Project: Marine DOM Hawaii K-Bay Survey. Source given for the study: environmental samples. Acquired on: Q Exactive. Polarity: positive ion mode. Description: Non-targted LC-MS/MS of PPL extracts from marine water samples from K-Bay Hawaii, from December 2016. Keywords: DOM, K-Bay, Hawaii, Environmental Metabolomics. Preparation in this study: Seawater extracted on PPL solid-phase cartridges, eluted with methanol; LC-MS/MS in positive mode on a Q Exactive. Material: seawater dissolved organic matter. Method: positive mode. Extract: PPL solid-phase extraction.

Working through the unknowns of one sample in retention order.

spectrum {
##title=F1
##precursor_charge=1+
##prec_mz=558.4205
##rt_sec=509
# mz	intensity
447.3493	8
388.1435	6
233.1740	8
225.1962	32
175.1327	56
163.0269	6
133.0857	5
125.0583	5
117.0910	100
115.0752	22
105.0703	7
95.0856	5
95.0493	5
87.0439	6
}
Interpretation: By mass alone: 117.0910 C6H13O2+, 105.0703 C8H9+, 95.0493 C6H7O+, 87.0439 C4H7O2+.

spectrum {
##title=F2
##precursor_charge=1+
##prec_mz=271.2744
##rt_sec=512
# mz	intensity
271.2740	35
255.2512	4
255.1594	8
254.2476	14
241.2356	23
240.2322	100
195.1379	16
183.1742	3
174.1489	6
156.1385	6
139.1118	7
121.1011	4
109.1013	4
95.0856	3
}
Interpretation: By mass alone: 156.1385 C9H18NO+.

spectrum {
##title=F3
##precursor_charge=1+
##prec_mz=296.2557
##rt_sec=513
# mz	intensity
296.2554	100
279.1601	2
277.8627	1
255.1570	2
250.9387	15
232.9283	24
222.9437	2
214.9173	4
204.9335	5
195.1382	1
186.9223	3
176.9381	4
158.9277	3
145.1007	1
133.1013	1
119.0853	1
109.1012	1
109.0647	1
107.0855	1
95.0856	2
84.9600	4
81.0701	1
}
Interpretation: By mass alone: 95.0856 C7H11+.

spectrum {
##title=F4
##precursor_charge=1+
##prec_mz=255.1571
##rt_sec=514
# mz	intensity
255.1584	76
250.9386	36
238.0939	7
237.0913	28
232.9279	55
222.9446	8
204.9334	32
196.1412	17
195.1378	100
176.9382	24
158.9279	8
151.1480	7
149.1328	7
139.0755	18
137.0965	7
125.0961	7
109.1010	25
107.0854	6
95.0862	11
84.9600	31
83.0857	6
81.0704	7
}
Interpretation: By mass alone: 151.1480 C11H19+, 109.1010 C8H13+, 107.0854 C8H11+, 83.0857 C6H11+.

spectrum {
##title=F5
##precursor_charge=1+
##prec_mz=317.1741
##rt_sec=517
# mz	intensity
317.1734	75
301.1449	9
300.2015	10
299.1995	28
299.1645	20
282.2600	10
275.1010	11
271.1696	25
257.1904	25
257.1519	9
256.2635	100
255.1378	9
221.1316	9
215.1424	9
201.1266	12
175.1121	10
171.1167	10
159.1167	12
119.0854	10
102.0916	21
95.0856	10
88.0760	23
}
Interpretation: By mass alone: 171.1167 C13H15+, 159.1167 C12H15+, 119.0854 C9H11+, 102.0916 C5H12NO+, 95.0856 C7H11+, 88.0760 C4H10NO+.

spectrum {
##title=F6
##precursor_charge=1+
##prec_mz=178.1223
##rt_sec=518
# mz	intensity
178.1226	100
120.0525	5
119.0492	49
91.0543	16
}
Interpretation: By mass alone: 91.0543 C7H7+. Possible markers: 91.0543 (benzyl or tropylium).

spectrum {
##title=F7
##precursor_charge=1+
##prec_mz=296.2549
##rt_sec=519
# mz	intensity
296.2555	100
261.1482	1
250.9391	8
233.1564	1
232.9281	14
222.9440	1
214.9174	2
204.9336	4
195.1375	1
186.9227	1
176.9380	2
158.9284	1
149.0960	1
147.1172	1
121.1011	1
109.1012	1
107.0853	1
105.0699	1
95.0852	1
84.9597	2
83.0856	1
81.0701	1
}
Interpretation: Reads as inorganic or metal-containing ion.

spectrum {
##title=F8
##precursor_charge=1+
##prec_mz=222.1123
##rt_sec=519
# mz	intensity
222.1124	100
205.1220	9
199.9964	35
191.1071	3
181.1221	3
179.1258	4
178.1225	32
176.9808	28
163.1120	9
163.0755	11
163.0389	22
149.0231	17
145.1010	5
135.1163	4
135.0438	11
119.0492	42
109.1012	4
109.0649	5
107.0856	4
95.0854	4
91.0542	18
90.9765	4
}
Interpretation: By mass alone: 163.1120 C11H15O+, 145.1010 C11H13+, 135.1163 C10H15+, 109.1012 C8H13+, 109.0649 C7H9O+, 107.0856 C8H11+, 95.0854 C7H11+, 91.0542 C7H7+. Possible markers: 91.0542 (benzyl or tropylium).

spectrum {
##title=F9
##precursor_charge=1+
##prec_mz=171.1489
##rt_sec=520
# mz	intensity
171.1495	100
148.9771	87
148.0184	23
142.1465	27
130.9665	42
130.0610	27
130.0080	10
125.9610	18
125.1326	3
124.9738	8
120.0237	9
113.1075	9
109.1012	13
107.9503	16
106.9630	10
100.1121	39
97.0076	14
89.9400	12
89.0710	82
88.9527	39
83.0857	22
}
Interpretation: By mass alone: 113.1075 C6H13N2+, 109.1012 C8H13+, 100.1121 C6H14N+, 89.0710 C3H9N2O+, 83.0857 C6H11+.

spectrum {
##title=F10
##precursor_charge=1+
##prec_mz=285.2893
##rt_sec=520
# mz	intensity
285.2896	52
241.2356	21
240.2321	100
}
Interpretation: No confident match or formula.

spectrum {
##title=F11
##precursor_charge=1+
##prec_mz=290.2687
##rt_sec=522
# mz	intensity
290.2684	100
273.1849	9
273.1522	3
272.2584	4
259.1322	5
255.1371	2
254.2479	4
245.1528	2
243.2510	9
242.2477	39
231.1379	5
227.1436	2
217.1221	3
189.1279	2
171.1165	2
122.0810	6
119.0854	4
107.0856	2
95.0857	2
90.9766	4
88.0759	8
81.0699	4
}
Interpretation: By mass alone: 122.0810 C4H12NO3+, 88.0759 C4H10NO+, 81.0699 C6H9+.

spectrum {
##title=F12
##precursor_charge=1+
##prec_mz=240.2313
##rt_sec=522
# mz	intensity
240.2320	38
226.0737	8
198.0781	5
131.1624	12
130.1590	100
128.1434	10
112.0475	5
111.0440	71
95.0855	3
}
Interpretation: By mass alone: 130.1590 C8H20N+, 128.1434 C8H18N+.

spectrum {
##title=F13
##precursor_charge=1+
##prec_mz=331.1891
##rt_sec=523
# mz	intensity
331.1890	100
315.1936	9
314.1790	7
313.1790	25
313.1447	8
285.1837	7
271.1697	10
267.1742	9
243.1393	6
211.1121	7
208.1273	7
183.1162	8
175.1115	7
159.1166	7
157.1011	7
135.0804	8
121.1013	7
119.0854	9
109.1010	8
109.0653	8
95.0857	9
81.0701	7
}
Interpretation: By mass alone: 159.1166 C12H15+, 157.1011 C12H13+, 121.1013 C9H13+, 119.0854 C9H11+, 109.1010 C8H13+, 109.0653 C7H9O+, 95.0857 C7H11+, 81.0701 C6H9+.

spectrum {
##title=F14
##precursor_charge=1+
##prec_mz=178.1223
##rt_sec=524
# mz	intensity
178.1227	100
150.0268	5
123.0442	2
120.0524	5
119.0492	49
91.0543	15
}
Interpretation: By mass alone: 91.0543 C7H7+. Possible markers: 91.0543 (benzyl or tropylium).

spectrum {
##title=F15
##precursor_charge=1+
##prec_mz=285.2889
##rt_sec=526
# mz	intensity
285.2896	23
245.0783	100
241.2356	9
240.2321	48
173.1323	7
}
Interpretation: Not annotated.

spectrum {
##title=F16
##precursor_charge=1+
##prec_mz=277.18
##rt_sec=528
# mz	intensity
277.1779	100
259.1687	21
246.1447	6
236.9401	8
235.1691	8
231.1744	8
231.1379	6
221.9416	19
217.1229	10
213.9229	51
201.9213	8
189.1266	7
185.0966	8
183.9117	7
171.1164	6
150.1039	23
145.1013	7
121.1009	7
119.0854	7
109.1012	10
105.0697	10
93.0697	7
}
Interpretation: By mass alone: 171.1164 C13H15+, 145.1013 C11H13+, 121.1009 C9H13+, 119.0854 C9H11+, 109.1012 C8H13+, 105.0697 C8H9+, 93.0697 C7H9+.

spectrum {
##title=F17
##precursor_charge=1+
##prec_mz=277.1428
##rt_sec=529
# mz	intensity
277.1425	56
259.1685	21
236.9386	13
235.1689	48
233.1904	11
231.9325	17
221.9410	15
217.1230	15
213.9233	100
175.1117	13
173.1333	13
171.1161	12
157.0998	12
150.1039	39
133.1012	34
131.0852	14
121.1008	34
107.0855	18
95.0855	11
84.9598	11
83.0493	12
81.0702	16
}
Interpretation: By mass alone: 173.1333 C13H17+, 171.1161 C13H15+, 133.1012 C10H13+, 131.0852 C10H11+, 121.1008 C9H13+, 107.0855 C8H11+, 95.0855 C7H11+, 83.0493 C5H7O+, 81.0702 C6H9+.

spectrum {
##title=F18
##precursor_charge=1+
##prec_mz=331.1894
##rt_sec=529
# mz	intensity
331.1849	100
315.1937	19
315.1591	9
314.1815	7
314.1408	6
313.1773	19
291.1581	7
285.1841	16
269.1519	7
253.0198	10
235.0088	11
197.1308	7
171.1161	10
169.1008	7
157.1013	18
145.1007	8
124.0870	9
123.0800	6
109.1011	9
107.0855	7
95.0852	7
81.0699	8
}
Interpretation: By mass alone: 171.1161 C13H15+, 169.1008 C13H13+, 157.1013 C12H13+, 145.1007 C11H13+, 124.0870 C6H10N3+, 109.1011 C8H13+, 107.0855 C8H11+, 95.0852 C7H11+, 81.0699 C6H9+.

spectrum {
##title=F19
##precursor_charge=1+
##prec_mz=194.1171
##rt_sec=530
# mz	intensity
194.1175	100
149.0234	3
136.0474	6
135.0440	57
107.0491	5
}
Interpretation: By mass alone: 107.0491 C7H7O+.

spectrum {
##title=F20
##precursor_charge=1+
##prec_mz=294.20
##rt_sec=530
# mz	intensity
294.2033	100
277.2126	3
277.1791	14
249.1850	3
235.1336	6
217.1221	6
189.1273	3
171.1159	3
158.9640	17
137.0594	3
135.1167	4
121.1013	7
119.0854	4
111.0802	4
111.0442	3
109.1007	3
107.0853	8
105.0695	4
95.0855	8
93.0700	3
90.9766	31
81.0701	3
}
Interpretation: By mass alone: 135.1167 C10H15+, 121.1013 C9H13+, 119.0854 C9H11+, 109.1007 C8H13+, 107.0853 C8H11+, 105.0695 C8H9+, 95.0855 C7H11+, 93.0700 C7H9+, 81.0701 C6H9+.

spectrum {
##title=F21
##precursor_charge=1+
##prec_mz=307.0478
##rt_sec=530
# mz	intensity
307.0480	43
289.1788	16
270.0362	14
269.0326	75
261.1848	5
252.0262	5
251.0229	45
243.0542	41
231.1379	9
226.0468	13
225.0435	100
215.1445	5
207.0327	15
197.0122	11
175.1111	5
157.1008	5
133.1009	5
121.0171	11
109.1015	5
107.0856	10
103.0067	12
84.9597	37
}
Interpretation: Reads as metal adduct ion.

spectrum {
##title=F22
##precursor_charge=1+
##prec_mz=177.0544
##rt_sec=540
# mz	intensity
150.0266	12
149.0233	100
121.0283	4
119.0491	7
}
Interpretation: No annotation.
